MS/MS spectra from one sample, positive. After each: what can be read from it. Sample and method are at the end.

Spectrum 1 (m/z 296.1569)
(86.0966 999) <C5H12N+>; (296.1583 341) <C12H23N3NaO4+ (precursor)>; (120.0809 242) <C8H10N+>; (183.0742 145) <C6H12N2NaO3+>; (87.0999 84); (136.0758 68) <C8H10NO+>; (182.0816 60) <C9H12NO3+>; (197.0899 59) <C7H14N2NaO3+ (C5H9NO lost)>; (84.0810 58) <C5H10N+>; (70.0655 56) <C4H8N+>; (72.0811 53) <C4H10N+>; (69.0703 48) <C5H9+>; (121.0842 48); (129.1022 43)
ID: Ion formula probably C12H23N3NaO4+. Another ion of the same compound would help confirm this. Estimated probability 0.67. It comes off at 44 s.

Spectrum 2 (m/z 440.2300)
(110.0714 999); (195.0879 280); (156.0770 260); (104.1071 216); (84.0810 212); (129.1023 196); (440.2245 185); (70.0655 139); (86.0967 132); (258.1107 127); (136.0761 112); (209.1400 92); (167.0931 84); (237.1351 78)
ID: Formula candidates: C23H30N5O4+, score 0.22. Low-mass fragments fit 167.0931 C7H11N4O+, 156.0770 C6H10N3O2+, 136.0761 C8H10NO+, 110.0714 C5H8N3+, 104.1071 C5H14NO+, 86.0967 C5H12N+, 84.0810 C5H10N+, 70.0655 C4H8N+. Possible markers: 110.0714 (histidine immonium), 104.1071 (choline), 84.0810 (lysine or pipecolate immonium). It comes off at 18 s.

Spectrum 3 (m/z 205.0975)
(120.0811 999) <C8H10N+ (C3H3NO2 lost)>; (188.0707 810) <C11H10NO2+ (NH3 lost)>; (146.0602 652) <C9H8NO+ (C2H5NO lost)>; (72.0813 165); (84.0811 102) <C5H10N+>; (177.1023 86) <C10H13N2O+ (CO lost)>; (84.0447 83) <C4H6NO+>; (144.0813 80) <C10H10N+ (CH3NO2 lost)>; (130.0865 56); (138.0544 52) <C7H8NO2+ (C4H5N lost)>; (70.0656 47) <C4H8N+>; (133.0749 46); (111.9095 44); (132.0814 44) <C9H10N+ from *Cc1c[nH]c2ccccc12>
ID: [M+H]+ of C11H12N2O2, probably Tryptophan, NC(Cc1c[nH]c2ccccc12)C(=O)O. Likely class: Indoles and derivatives. Estimated probability 0.90. It comes off at 101 s.
Candidates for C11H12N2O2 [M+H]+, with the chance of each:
- Tryptophan, NC(Cc1c[nH]c2ccccc12)C(=O)O, p=0.90
- not listed, p=0.10

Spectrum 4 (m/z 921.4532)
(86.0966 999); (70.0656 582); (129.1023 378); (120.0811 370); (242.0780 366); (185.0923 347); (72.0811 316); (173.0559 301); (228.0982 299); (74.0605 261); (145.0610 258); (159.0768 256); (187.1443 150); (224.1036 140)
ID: Low-mass fragments fit 173.0559 C6H9N2O4+, 159.0768 C6H11N2O3+, 145.0610 C5H9N2O3+, 120.0811 C8H10N+, 86.0966 C5H12N+, 74.0605 C3H8NO+, 72.0811 C4H10N+, 70.0656 C4H8N+. Possible markers: 120.0811 (phenylalanine immonium), 86.0966 (leucine or isoleucine immonium), 70.0656 (proline immonium). It comes off at 170 s.

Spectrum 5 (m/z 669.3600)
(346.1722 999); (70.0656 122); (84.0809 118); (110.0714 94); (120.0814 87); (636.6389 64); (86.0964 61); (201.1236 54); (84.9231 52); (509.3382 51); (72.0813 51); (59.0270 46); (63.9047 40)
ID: Formula candidates: C33H53N2O12+, score 0.15. Low-mass fragments fit 120.0814 C8H10N+, 110.0714 C5H8N3+, 86.0964 C5H12N+, 84.0809 C5H10N+, 72.0813 C4H10N+, 70.0656 C4H8N+. It comes off at 115 s.

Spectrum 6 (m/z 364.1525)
(86.0966 999) <C5H12N+>; (72.0811 853) <C4H10N+>; (70.0656 315) <C4H8N+>; (110.0713 301) <C5H8N3+>; (120.0808 261) <C8H10N+>; (84.0812 242) <C5H10N+>; (84.0447 223) <C4H6NO+>; (104.0530 202) <C4H10NS+>; (129.1024 188); (215.1395 167) <C10H19N2O3+>; (102.0549 164) <C4H8NO2+>; (197.1281 159) <C10H17N2O2+>; (169.1333 151) <C9H17N2O+>; (150.0584 143) <C5H12NO2S+>
ID: Likely formula C14H25N3O6S ([M+H]+, ion C14H26N3O6S+). A better scan would help confirm this. Estimated probability 0.85. It comes off at 50 s.

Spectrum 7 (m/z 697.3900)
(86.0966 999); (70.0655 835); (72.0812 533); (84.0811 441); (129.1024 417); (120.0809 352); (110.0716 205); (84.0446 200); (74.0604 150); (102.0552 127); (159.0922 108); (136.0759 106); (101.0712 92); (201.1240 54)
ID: Formula candidates: C35H57N2O12+, score 0.16. Low-mass fragments fit 159.0922 C10H11N2+, 136.0759 C8H10NO+, 120.0809 C8H10N+, 110.0716 C5H8N3+, 102.0552 C4H8NO2+, 101.0712 C4H9N2O+, 86.0966 C5H12N+, 84.0811 C5H10N+, 84.0446 C4H6NO+, 74.0604 C3H8NO+, 72.0812 C4H10N+, 70.0655 C4H8N+. Possible markers: 120.0809 (phenylalanine immonium), 110.0716 (histidine immonium), 86.0966 (leucine or isoleucine immonium). It comes off at 228 s.

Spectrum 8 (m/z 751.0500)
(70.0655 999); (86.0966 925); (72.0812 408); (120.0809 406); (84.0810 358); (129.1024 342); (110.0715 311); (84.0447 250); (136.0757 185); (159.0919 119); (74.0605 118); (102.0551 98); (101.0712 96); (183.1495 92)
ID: Low-mass fragments fit 159.0919 C10H11N2+, 136.0757 C8H10NO+, 120.0809 C8H10N+, 110.0715 C5H8N3+, 102.0551 C4H8NO2+, 101.0712 C4H9N2O+, 86.0966 C5H12N+, 84.0810 C5H10N+, 84.0447 C4H6NO+, 74.0605 C3H8NO+, 72.0812 C4H10N+, 70.0655 C4H8N+. Possible markers: 136.0757 (tyrosine immonium), 120.0809 (phenylalanine immonium), 110.0715 (histidine immonium). It comes off at 237 s.

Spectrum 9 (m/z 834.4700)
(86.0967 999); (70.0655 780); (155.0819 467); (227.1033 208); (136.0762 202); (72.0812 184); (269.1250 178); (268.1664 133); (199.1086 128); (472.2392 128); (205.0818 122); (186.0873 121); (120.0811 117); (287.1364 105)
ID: Low-mass fragments fit 155.0819 C7H11N2O2+, 136.0762 C8H10NO+, 120.0811 C8H10N+, 86.0967 C5H12N+, 72.0812 C4H10N+, 70.0655 C4H8N+. Possible markers: 136.0762 (tyrosine immonium), 86.0967 (leucine or isoleucine immonium), 70.0655 (proline immonium). It comes off at 192 s.

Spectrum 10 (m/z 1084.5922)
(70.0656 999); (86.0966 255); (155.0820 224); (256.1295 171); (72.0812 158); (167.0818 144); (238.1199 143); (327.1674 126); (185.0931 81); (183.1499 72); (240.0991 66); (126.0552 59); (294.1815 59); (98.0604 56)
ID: Low-mass fragments fit 167.0818 C8H11N2O2+, 155.0820 C7H11N2O2+, 126.0552 C6H8NO2+, 98.0604 C5H8NO+, 86.0966 C5H12N+, 72.0812 C4H10N+, 70.0656 C4H8N+. Possible markers: 86.0966 (leucine or isoleucine immonium), 70.0656 (proline immonium). It comes off at 193 s.

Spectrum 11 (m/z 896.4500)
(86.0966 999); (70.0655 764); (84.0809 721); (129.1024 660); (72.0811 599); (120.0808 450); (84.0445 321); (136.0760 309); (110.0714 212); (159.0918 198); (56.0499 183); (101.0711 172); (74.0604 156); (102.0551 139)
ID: Low-mass fragments fit 159.0918 C10H11N2+, 136.0760 C8H10NO+, 120.0808 C8H10N+, 110.0714 C5H8N3+, 102.0551 C4H8NO2+, 101.0711 C4H9N2O+, 86.0966 C5H12N+, 84.0809 C5H10N+, 84.0445 C4H6NO+, 74.0604 C3H8NO+, 72.0811 C4H10N+, 70.0655 C4H8N+, 56.0499 C3H6N+. Possible markers: 159.0918 (tryptophan immonium), 136.0760 (tyrosine immonium), 120.0808 (phenylalanine immonium). It comes off at 243 s.

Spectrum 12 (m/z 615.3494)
(86.0967 999) <C5H12N+>; (70.0656 874) <C4H8N+>; (120.0811 510) <C8H10N+>; (72.0812 405) <C4H10N+>; (185.0924 206) <C8H13N2O3+>; (129.1022 172); (167.0818 161) <C8H11N2O2+>; (84.0812 156) <C5H10N+>; (171.1130 146) <C8H15N2O2+>; (280.1656 136) <C14H22N3O3+>; (143.1181 126) <C7H15N2O+>; (84.0447 115) <C4H6NO+>; (136.0760 93) <C8H10NO+>; (201.1243 91) <C9H17N2O3+>
ID: Ion formula probably C31H47N6O7+. Estimated probability 0.53. It comes off at 218 s.

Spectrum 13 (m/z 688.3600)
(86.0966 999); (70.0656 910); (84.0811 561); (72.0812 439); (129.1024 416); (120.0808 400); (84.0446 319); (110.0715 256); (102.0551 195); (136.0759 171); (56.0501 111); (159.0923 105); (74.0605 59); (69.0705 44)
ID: Formula candidates: C37H51N3NaO8+, score 0.10. Low-mass fragments fit 159.0923 C10H11N2+, 136.0759 C8H10NO+, 120.0808 C8H10N+, 110.0715 C5H8N3+, 102.0551 C4H8NO2+, 86.0966 C5H12N+, 84.0811 C5H10N+, 84.0446 C4H6NO+, 74.0605 C3H8NO+, 72.0812 C4H10N+, 70.0656 C4H8N+, 56.0501 C3H6N+. Possible markers: 136.0759 (tyrosine immonium), 120.0808 (phenylalanine immonium), 110.0715 (histidine immonium). It comes off at 238 s.

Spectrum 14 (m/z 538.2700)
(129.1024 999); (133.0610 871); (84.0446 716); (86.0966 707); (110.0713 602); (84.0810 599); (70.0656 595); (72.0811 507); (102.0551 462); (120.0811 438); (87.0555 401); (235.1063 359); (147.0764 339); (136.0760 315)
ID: Low-mass fragments fit 147.0764 C5H11N2O3+, 136.0760 C8H10NO+, 120.0811 C8H10N+, 110.0713 C5H8N3+, 102.0551 C4H8NO2+, 87.0555 C3H7N2O+, 86.0966 C5H12N+, 84.0810 C5H10N+, 84.0446 C4H6NO+, 72.0811 C4H10N+, 70.0656 C4H8N+. Possible markers: 136.0760 (tyrosine immonium), 120.0811 (phenylalanine immonium), 110.0713 (histidine immonium). It comes off at 36 s.

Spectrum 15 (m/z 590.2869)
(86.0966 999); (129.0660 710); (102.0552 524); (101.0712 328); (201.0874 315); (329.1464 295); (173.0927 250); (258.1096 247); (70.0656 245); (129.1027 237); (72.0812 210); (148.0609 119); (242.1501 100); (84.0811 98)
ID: Ion formula probably C24H41N6O11+. The selected precursor is its M+1 isotope peak. Estimated probability 0.51. It comes off at 74 s.

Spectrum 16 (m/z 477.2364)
(70.0656 999) <C4H8N+>; (136.0760 650) <C8H10NO+>; (72.0812 636) <C4H10N+>; (86.0966 523) <C5H12N+>; (116.0708 454) <C5H10NO2+>; (279.1342 317) <C14H19N2O4+>; (169.1340 286) <C9H17N2O+>; (171.1495 285) <C9H19N2O+>; (199.1446 240) <C10H19N2O2+>; (120.0811 227) <C8H10N+>; (110.0715 168) <C5H8N3+>; (197.1289 168) <C10H17N2O2+>; (217.1346 165) <C13H17N2O+>; (245.1296 139) <C14H17N2O2+>
ID: Likely formula C20H36N4O7S ([M+H]+, ion C20H37N4O7S+). A better scan would help confirm this. Estimated probability 0.84. It comes off at 143 s.

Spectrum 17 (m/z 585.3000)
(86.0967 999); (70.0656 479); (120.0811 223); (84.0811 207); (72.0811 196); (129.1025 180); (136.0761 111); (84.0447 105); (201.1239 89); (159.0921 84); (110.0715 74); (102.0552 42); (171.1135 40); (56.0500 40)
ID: Low-mass fragments fit 159.0921 C10H11N2+, 136.0761 C8H10NO+, 120.0811 C8H10N+, 110.0715 C5H8N3+, 86.0967 C5H12N+, 84.0811 C5H10N+, 84.0447 C4H6NO+, 72.0811 C4H10N+, 70.0656 C4H8N+. Possible markers: 120.0811 (phenylalanine immonium), 86.0967 (leucine or isoleucine immonium), 84.0811 (lysine or pipecolate immonium). It comes off at 232 s.

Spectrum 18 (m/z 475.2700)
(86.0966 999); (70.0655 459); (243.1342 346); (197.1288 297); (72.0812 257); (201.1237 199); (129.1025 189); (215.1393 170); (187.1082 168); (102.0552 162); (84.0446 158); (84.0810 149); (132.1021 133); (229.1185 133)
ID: Low-mass fragments fit 132.1021 C6H14NO2+, 102.0552 C4H8NO2+, 86.0966 C5H12N+, 84.0810 C5H10N+, 84.0446 C4H6NO+, 72.0812 C4H10N+, 70.0655 C4H8N+. Possible markers: 86.0966 (leucine or isoleucine immonium), 84.0446 (glutamate or glutamine fragment), 70.0655 (proline immonium). It comes off at 150 s.

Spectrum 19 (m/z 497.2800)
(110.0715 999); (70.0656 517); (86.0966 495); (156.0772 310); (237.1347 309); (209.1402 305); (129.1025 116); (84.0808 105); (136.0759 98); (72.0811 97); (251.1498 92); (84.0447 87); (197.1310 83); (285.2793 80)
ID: Low-mass fragments fit 136.0759 C8H10NO+, 110.0715 C5H8N3+, 86.0966 C5H12N+, 84.0808 C5H10N+, 84.0447 C4H6NO+, 72.0811 C4H10N+, 70.0656 C4H8N+. Possible markers: 110.0715 (histidine immonium), 86.0966 (leucine or isoleucine immonium), 70.0656 (proline immonium). It comes off at 101 s.

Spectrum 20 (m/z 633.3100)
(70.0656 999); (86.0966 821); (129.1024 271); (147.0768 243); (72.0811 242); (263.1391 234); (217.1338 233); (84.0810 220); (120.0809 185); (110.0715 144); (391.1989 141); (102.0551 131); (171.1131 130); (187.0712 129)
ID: Low-mass fragments fit 171.1131 C8H15N2O2+, 147.0768 C5H11N2O3+, 120.0809 C8H10N+, 110.0715 C5H8N3+, 102.0551 C4H8NO2+, 86.0966 C5H12N+, 84.0810 C5H10N+, 72.0811 C4H10N+, 70.0656 C4H8N+. Possible markers: 120.0809 (phenylalanine immonium), 86.0966 (leucine or isoleucine immonium), 84.0810 (lysine or pipecolate immonium). It comes off at 163 s.

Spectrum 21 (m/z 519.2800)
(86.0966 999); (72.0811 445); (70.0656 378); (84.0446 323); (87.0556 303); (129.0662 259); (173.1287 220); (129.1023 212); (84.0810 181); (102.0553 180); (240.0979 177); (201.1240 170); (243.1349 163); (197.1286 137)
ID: Low-mass fragments fit 173.1287 C8H17N2O2+, 129.0662 C5H9N2O2+, 102.0553 C4H8NO2+, 87.0556 C3H7N2O+, 86.0966 C5H12N+, 84.0810 C5H10N+, 84.0446 C4H6NO+, 72.0811 C4H10N+, 70.0656 C4H8N+. Possible markers: 86.0966 (leucine or isoleucine immonium), 84.0810 (lysine or pipecolate immonium), 84.0446 (glutamate or glutamine fragment). It comes off at 53 s.

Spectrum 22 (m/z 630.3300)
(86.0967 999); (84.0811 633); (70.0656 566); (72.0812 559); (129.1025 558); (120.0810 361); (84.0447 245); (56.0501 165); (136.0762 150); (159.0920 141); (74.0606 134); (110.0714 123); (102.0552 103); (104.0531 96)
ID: Low-mass fragments fit 159.0920 C10H11N2+, 136.0762 C8H10NO+, 120.0810 C8H10N+, 110.0714 C5H8N3+, 102.0552 C4H8NO2+, 86.0967 C5H12N+, 84.0811 C5H10N+, 84.0447 C4H6NO+, 74.0606 C3H8NO+, 72.0812 C4H10N+, 70.0656 C4H8N+, 56.0501 C3H6N+. Possible markers: 136.0762 (tyrosine immonium), 120.0810 (phenylalanine immonium), 86.0967 (leucine or isoleucine immonium). It comes off at 232 s.

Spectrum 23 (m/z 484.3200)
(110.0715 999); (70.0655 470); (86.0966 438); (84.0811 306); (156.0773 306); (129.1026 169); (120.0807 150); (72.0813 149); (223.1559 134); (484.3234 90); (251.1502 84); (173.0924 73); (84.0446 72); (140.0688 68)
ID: Low-mass fragments fit 173.0924 C7H13N2O3+, 120.0807 C8H10N+, 110.0715 C5H8N3+, 86.0966 C5H12N+, 84.0811 C5H10N+, 84.0446 C4H6NO+, 72.0813 C4H10N+, 70.0655 C4H8N+. Possible markers: 110.0715 (histidine immonium), 86.0966 (leucine or isoleucine immonium), 84.0811 (lysine or pipecolate immonium). It comes off at 50 s.

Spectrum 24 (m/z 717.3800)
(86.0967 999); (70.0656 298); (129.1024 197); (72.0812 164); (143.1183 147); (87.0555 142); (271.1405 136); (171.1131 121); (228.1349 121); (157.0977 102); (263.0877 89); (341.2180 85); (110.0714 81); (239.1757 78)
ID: Low-mass fragments fit 171.1131 C8H15N2O2+, 157.0977 C7H13N2O2+, 143.1183 C7H15N2O+, 110.0714 C5H8N3+, 87.0555 C3H7N2O+, 86.0967 C5H12N+, 72.0812 C4H10N+, 70.0656 C4H8N+. Possible markers: 86.0967 (leucine or isoleucine immonium), 70.0656 (proline immonium). It comes off at 181 s.

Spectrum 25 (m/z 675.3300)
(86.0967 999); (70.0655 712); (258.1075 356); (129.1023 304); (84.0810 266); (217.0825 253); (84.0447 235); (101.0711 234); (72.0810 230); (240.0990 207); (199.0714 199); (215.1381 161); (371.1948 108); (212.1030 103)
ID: Low-mass fragments fit 101.0711 C4H9N2O+, 86.0967 C5H12N+, 84.0810 C5H10N+, 84.0447 C4H6NO+, 72.0810 C4H10N+, 70.0655 C4H8N+. Possible markers: 86.0967 (leucine or isoleucine immonium), 84.0810 (lysine or pipecolate immonium), 84.0447 (glutamate or glutamine fragment). It comes off at 36 s.

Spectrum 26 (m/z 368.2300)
(110.0714 999) <C5H8N3+>; (70.0655 897) <C4H8N+>; (156.0769 889) <C6H10N3O2+>; (86.0967 867) <C5H12N+>; (72.0812 634) <C4H10N+>; (136.0759 621) <C8H10NO+>; (129.1023 583); (120.0811 536) <C8H10N+>; (84.0810 485) <C5H10N+>; (155.0429 262); (254.1114 241); (268.1265 144); (130.0867 144) <C6H12NO2+>; (237.1358 114) <C11H17N4O2+>
ID: Ion formula probably C17H30N5O4+. Another ion of the same compound would help confirm this. Estimated probability 0.73. It comes off at 92 s.

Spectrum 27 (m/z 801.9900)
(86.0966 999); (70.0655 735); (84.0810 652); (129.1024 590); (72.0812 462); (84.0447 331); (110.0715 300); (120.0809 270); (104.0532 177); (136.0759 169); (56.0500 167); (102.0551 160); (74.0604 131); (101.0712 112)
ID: Low-mass fragments fit 136.0759 C8H10NO+, 120.0809 C8H10N+, 110.0715 C5H8N3+, 102.0551 C4H8NO2+, 101.0712 C4H9N2O+, 86.0966 C5H12N+, 84.0810 C5H10N+, 84.0447 C4H6NO+, 74.0604 C3H8NO+, 72.0812 C4H10N+, 70.0655 C4H8N+, 56.0500 C3H6N+. Possible markers: 136.0759 (tyrosine immonium), 120.0809 (phenylalanine immonium), 110.0715 (histidine immonium). It comes off at 248 s.

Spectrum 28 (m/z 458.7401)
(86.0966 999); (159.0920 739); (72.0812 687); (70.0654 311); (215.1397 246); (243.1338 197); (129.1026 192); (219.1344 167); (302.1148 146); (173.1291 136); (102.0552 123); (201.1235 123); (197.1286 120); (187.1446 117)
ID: Low-mass fragments fit 159.0920 C10H11N2+, 102.0552 C4H8NO2+, 86.0966 C5H12N+, 72.0812 C4H10N+, 70.0654 C4H8N+. Possible markers: 159.0920 (tryptophan immonium), 86.0966 (leucine or isoleucine immonium), 70.0654 (proline immonium). It comes off at 94 s.

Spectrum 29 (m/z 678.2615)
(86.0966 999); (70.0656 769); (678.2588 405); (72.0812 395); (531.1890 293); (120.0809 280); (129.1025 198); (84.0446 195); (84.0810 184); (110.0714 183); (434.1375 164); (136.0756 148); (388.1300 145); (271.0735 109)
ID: Low-mass fragments fit 120.0809 C8H10N+, 110.0714 C5H8N3+, 86.0966 C5H12N+, 84.0810 C5H10N+, 84.0446 C4H6NO+, 72.0812 C4H10N+, 70.0656 C4H8N+. Possible markers: 120.0809 (phenylalanine immonium), 110.0714 (histidine immonium), 86.0966 (leucine or isoleucine immonium). It comes off at 225 s.

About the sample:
Source: Mus musculus
Instrument: Q Exactive
Preparation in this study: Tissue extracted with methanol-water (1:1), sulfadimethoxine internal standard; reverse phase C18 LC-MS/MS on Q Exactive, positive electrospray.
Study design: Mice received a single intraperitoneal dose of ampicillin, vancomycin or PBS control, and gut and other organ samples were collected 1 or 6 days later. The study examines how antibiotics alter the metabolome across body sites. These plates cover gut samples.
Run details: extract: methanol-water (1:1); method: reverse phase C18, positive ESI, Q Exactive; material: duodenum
Project: ABX 3D Mouse Plates 1-16
MassIVE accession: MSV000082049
